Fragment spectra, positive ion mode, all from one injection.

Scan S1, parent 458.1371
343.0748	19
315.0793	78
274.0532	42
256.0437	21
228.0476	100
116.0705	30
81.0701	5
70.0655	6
Tentative composition C22H24N3O6S+. Likely class: Carboxylic acids and derivatives. RT = 253 s.
Peak assignments: m/z 343.0748 C17H15N2O4S+ | m/z 315.0793 C16H15N2O3S+ | m/z 274.0532 C14H12NO3S+ | m/z 256.0437 C14H10NO2S+ | m/z 228.0476 C13H10NOS+ | m/z 116.0705 C5H10NO2+ | m/z 81.0701 C6H9+ | m/z 70.0655 C4H8N+
Chance of each structure for C22H23N3O6S [M+H]+: O=C(NC(CO)C(=O)N1CCCC1C(=O)O)C1CSC(c2ccc3ccccc3c2O)=N1 (in silico) 0.16 | not listed 0.84

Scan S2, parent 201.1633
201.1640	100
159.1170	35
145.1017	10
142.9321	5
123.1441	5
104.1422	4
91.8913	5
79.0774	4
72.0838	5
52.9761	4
Tentative composition C15H21+. RT = 455 s.
Peak assignments: m/z 201.1640 precursor | m/z 159.1170 C12H15+ | m/z 145.1017 C11H13+

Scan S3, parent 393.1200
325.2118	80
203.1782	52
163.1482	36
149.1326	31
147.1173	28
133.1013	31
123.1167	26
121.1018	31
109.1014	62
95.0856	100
Fragments with one fitting formula: 163.1482 C12H19+, 149.1326 C11H17+, 147.1173 C11H15+, 133.1013 C10H13+, 123.1167 C9H15+, 109.1014 C8H13+, 95.0856 C7H11+. RT = 474 s

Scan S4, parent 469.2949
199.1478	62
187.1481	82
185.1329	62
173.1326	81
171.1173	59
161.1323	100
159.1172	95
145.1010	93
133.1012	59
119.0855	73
Tentative formulas, best first: C29H41O5+ (score 0.88, explains 95%). If C29H41O5+: peaks explained: 199.1478 C15H19+, 187.1481 C14H19+, 185.1329 C14H17+, 173.1326 C13H17+, 171.1173 C13H15+, 161.1323 C12H17+, 159.1172 C12H15+, 145.1010 C11H13+, 133.1012 C10H13+, 119.0855 C9H11+. RT = 284 s

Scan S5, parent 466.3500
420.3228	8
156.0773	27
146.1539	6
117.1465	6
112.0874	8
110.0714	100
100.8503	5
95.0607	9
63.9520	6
Fragments with one fitting formula: 146.1539 C8H20NO+, 110.0714 C5H8N3+, 95.0607 C5H7N2+. Possible markers: 110.0714 (histidine immonium). RT = 267 s

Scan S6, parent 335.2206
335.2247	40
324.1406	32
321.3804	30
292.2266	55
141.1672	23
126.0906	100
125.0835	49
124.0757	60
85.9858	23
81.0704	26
Tentative composition C20H31O4+. This scan alone may not settle the call. Much of the strong signal is not assigned to this ion. RT = 228 s

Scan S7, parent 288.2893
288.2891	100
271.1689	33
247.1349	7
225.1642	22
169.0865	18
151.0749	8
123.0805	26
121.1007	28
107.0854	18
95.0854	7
The ion is C17H38NO2+. RT = 320 s

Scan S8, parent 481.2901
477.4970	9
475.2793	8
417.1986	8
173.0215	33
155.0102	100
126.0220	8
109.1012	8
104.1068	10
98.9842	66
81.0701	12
A weak lead: LPG O-17:2, C23H45O8P, [M+H]+. RT = 386 s.
Peak assignments: m/z 173.0215 C3H10O6P+ | m/z 155.0102 C3H8O5P+ | m/z 109.1012 C8H13+ | m/z 98.9842 H4O4P+ | m/z 81.0701 C6H9+

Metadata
Sample origin: Mus musculus
MS platform: Q Exactive
Time: day 48
Social defeat: SD
Method: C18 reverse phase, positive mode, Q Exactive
Setting: normal light:dark cycle
Treatment: vehicle (borate-buffered saline)
Strain: C57BL/6N
Latitude and longitude as deposited: 40.10 N, 107.25 W
Material: feces
Project: ONR Primary - Stool
Keywords: GNPS, stool, sleep, metabolomics
Accession: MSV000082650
